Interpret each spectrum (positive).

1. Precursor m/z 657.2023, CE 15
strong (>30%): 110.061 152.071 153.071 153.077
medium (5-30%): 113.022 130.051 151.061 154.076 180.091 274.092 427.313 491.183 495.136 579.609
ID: Fragments with one fitting formula: 110.061 C6H8NO+. Elutes at 106 s.

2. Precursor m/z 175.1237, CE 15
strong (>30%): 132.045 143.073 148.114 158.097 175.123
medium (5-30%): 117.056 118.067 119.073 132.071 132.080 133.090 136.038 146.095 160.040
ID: The ion is C11H15N2+. A better scan would help confirm this. Elutes at 118 s.

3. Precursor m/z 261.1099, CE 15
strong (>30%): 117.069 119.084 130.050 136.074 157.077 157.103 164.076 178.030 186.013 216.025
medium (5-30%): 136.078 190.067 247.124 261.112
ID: Fragments with one fitting formula: 130.050 C5H8NO3+. Elutes at 147 s.

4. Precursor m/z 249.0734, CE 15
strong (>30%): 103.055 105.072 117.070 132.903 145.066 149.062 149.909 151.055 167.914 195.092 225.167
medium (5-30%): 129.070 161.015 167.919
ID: Fragments with one fitting formula: 103.055 C8H7+. Elutes at 176 s.

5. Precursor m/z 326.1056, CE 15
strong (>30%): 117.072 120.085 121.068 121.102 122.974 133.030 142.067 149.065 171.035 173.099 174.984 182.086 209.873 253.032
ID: Fragments with one fitting formula: 121.102 C9H13+. Elutes at 185 s.

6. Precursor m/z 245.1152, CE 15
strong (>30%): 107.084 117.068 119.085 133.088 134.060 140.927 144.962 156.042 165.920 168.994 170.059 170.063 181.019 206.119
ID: No annotation. Elutes at 213 s.

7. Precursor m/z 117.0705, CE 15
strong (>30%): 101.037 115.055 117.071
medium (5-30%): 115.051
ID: The ion is C9H9+. May be an in-source fragment. Elutes at 213 s.

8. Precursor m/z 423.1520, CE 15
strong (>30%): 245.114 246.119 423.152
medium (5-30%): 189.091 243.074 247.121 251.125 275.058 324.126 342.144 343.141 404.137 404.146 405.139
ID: Not annotated. Elutes at 224 s.

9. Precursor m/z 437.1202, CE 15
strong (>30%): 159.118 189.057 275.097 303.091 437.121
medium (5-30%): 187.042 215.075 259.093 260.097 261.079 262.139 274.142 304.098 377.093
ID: The ion is C19H26KO9+. This ion alone may not settle the call. Some main peaks are unassigned, so the spectrum may be mixed. Elutes at 228 s.

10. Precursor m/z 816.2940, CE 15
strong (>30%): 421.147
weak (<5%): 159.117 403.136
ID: Likely multiply charged ion. This ion alone may not settle the call. Elutes at 229 s.

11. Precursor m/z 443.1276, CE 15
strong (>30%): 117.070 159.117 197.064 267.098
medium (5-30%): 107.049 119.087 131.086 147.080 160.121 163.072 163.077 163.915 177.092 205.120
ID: Precursor loses C6H8O6 to 267.098. Fragments with one fitting formula: 159.117 C12H15+, 131.086 C10H11+, 117.070 C9H9+. The spectrum may be mixed. Elutes at 241 s.

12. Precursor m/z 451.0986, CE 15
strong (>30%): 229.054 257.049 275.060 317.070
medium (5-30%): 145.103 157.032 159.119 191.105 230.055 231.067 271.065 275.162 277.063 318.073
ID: Best ion formula, uncertain: C19H24KO10+. This ion alone may not settle the call. Elutes at 257 s.

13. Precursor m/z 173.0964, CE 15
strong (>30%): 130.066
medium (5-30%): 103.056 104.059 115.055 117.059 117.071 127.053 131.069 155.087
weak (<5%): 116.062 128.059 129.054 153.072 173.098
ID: The ion is C12H13O+. This ion alone may not settle the call. Some main peaks are unassigned, so the spectrum may be mixed. Elutes at 262 s.

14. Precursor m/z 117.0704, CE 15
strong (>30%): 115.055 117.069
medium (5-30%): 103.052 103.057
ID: Best ion formula, uncertain: C9H9+. Elutes at 275 s.

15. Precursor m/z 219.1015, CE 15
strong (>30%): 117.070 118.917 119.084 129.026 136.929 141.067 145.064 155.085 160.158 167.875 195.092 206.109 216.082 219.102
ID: Best ion formula, uncertain: C13H15O3+. Some main peaks are unassigned, so the spectrum may be mixed. Elutes at 319 s.

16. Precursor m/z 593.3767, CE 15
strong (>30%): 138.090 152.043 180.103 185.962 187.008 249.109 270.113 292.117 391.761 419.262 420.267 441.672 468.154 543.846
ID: The ion is C30H54N2NaO8+. This ion alone may not settle the call. Some main peaks are unassigned, so the spectrum may be mixed. Elutes at 328 s.

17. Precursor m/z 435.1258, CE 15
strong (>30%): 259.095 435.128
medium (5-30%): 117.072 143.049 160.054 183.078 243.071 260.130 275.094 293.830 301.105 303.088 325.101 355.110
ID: Precursor loses C6H8O6 to 259.095. Candidate ion formulas, none certain: C17H27N2O7S2+ (87% of fragment height). Elutes at 330 s.

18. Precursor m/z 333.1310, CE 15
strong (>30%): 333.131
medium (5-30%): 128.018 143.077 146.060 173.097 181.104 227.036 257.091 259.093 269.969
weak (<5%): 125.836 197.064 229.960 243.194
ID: No annotation. Elutes at 342 s.

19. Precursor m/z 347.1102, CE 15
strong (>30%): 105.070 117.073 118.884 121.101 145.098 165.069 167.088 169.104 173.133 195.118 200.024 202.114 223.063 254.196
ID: Fragments with one fitting formula: 173.133 C13H17+, 121.101 C9H13+, 105.070 C8H9+. Elutes at 365 s.

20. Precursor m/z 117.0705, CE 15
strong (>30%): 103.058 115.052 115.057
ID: The ion is C9H9+. May be an in-source fragment. Some main peaks are unassigned, so the spectrum may be mixed. Elutes at 385 s.

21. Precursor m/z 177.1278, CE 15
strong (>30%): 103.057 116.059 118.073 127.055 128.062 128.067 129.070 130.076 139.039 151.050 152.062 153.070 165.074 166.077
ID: No annotation. Elutes at 385 s.

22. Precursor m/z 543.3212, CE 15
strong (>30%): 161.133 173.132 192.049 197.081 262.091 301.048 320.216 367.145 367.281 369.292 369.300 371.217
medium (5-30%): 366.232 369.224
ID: Best ion formula, uncertain: C34H43N2O4+. This ion alone may not settle the call. Elutes at 394 s.

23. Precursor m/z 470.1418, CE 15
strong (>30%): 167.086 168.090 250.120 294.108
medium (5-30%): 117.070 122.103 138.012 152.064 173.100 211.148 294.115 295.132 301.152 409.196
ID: Precursor loses C6H8O6 to 294.108. Fragments with one fitting formula: 117.070 C9H9+. Elutes at 405 s.

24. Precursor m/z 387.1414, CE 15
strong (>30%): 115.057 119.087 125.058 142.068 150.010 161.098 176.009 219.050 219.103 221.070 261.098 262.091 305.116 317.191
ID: Best ion formula, uncertain: C19H24NaO7+. This ion alone may not settle the call. Elutes at 430 s.

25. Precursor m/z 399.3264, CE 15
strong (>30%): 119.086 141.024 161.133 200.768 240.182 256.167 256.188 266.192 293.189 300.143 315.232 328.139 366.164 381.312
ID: Best ion formula, uncertain: C27H43O2+. Some main peaks are unassigned, so the spectrum may be mixed. Elutes at 455 s.

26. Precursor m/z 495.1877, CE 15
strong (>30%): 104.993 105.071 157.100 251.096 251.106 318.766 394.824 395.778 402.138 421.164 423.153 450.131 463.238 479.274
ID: Precursor loses C2H7N to 450.131. Fragments with one fitting formula: 105.071 C8H9+. Elutes at 487 s.

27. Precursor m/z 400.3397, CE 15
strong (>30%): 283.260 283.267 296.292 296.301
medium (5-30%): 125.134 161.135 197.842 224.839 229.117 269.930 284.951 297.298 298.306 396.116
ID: Best ion formula, uncertain: C23H46NO4+. A better scan would help confirm this. Some main peaks are unassigned, so the spectrum may be mixed. The spectrum may be mixed. Elutes at 511 s.

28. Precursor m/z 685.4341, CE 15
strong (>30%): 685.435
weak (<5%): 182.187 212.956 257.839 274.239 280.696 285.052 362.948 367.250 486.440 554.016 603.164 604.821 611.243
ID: Best ion formula, uncertain: C42H63NaO4P+. This ion alone may not settle the call. Elutes at 675 s.

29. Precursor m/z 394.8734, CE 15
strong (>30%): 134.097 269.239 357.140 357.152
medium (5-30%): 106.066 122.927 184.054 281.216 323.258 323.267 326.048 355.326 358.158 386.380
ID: Fragments with one fitting formula: 134.097 C9H12N+, 106.066 C7H8N+. Elutes at 692 s.

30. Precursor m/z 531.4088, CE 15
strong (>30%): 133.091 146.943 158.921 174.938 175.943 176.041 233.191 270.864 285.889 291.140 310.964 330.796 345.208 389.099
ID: Best ion formula, uncertain: C30H59O5S+. This ion alone may not settle the call. Some main peaks are unassigned, so the spectrum may be mixed. The spectrum may be mixed. Elutes at 724 s.

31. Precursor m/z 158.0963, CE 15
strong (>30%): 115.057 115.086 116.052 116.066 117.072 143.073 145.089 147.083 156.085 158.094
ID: Best ion formula, uncertain: C11H12N+. Some main peaks are unassigned, so the spectrum may be mixed. The spectrum may be mixed. Elutes at 728 s.

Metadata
MS platform: Waters SYNAPT G2-S
